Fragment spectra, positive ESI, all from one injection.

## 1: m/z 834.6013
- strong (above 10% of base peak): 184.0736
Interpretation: Probably PC 40:6, C48H84NO8P, as [M+H]+. Estimated probability 0.84.
Peak formulas, by exact mass: 184.0736 = C5H15NO4P+

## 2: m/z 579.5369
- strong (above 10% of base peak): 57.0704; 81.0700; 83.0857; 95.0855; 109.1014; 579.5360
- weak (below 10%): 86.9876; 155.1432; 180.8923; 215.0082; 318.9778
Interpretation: Tentative composition C37H71O4+. Estimated probability 0.56.
Peak formulas, by exact mass: 57.0704 = C4H9+; 81.0700 = C6H9+; 83.0857 = C6H11+; 95.0855 = C7H11+; 109.1014 = C8H13+; 155.1432 = C10H19O+; 579.5360 = C37H71O4+ precursor

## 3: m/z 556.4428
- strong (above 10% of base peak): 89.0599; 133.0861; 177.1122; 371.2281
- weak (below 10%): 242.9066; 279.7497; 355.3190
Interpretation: [M+NH4]+ of C28H58O9; probably Octaethylene glycol monododecyl ether, CCCCCCCCCCCCOCCOCCOCCOCCOCCOCCOCCOCCO or a near isomer. Class: Organooxygen compounds. Estimated probability 0.75.
Peak formulas, by exact mass: 89.0599 = C4H9O2+; 133.0861 = C6H13O3+; 177.1122 = C8H17O4+; 371.2281 = C16H35O9+
Candidates for C28H58O9 [M+NH4]+, with the chance of each: Octaethylene glycol monododecyl ether, CCCCCCCCCCCCOCCOCCOCCOCCOCCOCCOCCOCCO 0.75; other 0.25

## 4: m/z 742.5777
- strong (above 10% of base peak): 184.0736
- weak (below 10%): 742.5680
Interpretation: C42H81NO7P+; most likely C42H80NO7P as [M+H]+. No structure assigned. Estimated probability 0.86.
Peak formulas, by exact mass: 184.0736 = C5H15NO4P+; 742.5680 = C42H81NO7P+ precursor

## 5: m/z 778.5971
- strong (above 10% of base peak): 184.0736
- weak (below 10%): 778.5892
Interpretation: Tentative composition C42H85NO9P+. Class: Glycerophospholipids. Estimated probability 0.88.
Peak formulas, by exact mass: 184.0736 = C5H15NO4P+; 778.5892 = C42H85NO9P+ precursor

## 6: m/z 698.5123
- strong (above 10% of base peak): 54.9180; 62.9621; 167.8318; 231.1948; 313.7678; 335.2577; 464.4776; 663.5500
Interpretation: Tentative composition C39H73NO7P+.

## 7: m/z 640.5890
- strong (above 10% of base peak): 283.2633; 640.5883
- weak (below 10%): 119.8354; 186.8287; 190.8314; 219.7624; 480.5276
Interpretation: Tentative composition C39H78NO5+. Estimated probability 0.82.
Peak formulas, by exact mass: 283.2633 = C18H35O2+; 640.5883 = C39H78NO5+ precursor

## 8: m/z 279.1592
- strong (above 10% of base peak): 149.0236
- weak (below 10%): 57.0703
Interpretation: C16H23O4+; most likely C16H22O4 as [M+H]+. No structure assigned. Class: Benzene and substituted derivatives. Estimated probability 0.83.
Peak formulas, by exact mass: 57.0703 = C4H9+; 149.0236 = C8H5O3+
Candidates for C16H22O4 [M+H]+, with the chance of each: Dibutyl phthalate, CCCCOC(=O)c1ccccc1C(=O)OCCCC 0.44; Octyl hydrogen phthalate, CCCCCCCCOC(=O)c1ccccc1C(=O)O 0.09; Diisobutyl phthalate, CC(C)COC(=O)c1ccccc1C(=O)OCC(C)C 0.05; Butyl isobutyl phthalate, CCCCOC(=O)c1ccccc1C(=O)OCC(C)C 0.05; other 0.37

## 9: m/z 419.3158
- strong (above 10% of base peak): 57.0703; 71.0858; 85.1013; 149.0236
- weak (below 10%): 127.1483; 184.1978; 238.8306; 273.0703; 345.8407; 406.4236
Interpretation: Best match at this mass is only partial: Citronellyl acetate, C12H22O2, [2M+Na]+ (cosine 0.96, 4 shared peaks). Tentative formulas, best first: C26H43O4+ (score 0.85, explains 77%). If C26H43O4+: fragment formulas: 149.0236 C8H5O3+, 127.1483 C9H19+, 85.1013 C6H13+, 71.0858 C5H11+, 57.0703 C4H9+.

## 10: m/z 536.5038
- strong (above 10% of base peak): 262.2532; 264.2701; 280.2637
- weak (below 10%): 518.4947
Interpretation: Tentatively the lipid Cer 34:2;O2 (C34H65NO3, [M+H]+). Estimated probability 0.53.
Peak formulas, by exact mass: 262.2532 = C18H32N+; 264.2701 = C18H34N+; 280.2637 = C18H34NO+; 518.4947 = C34H64NO2+

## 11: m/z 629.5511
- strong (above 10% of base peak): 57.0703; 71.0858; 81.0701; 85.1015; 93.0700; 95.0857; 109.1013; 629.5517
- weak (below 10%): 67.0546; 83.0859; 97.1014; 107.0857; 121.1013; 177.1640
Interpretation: Tentative composition C41H73O4+. Estimated probability 0.74.
Peak formulas, by exact mass: 57.0703 = C4H9+; 67.0546 = C5H7+; 71.0858 = C5H11+; 81.0701 = C6H9+; 83.0859 = C6H11+; 85.1015 = C6H13+; 93.0700 = C7H9+; 95.0857 = C7H11+; 97.1014 = C7H13+; 107.0857 = C8H11+; 109.1013 = C8H13+; 121.1013 = C9H13+; 177.1640 = C13H21+; 629.5517 = C41H73O4+ precursor

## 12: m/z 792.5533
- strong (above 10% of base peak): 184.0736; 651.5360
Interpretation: Tentative composition C43H80NNaO8P+. Another ion of the same compound would help confirm this. Estimated probability 0.78.

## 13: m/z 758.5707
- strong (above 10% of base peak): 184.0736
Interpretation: Tentative composition C42H81NO8P+. Class: Glycerophospholipids. Estimated probability 0.86.
Peak formulas, by exact mass: 184.0736 = C5H15NO4P+

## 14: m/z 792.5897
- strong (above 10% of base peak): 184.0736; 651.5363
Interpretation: C46H83NO7P+; most likely C46H82NO7P as [M+H]+. No structure assigned. Class: Glycerophospholipids. Estimated probability 0.89.
Peak formulas, by exact mass: 184.0736 = C5H15NO4P+

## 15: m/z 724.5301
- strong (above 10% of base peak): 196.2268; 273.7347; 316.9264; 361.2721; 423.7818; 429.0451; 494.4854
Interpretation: Tentative composition C41H75NO7P+.

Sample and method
Organism or sample type: Homo sapiens
MS platform: Thermo Q Exactive Orbitrap
Study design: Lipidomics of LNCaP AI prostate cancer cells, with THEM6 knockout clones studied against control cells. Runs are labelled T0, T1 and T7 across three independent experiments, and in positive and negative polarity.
Material: LNCaP AI cells
Strain: LNCaP AI
Extract: butanol-methanol (1:1)
Method: positive polarity, reversed-phase C18
Sample: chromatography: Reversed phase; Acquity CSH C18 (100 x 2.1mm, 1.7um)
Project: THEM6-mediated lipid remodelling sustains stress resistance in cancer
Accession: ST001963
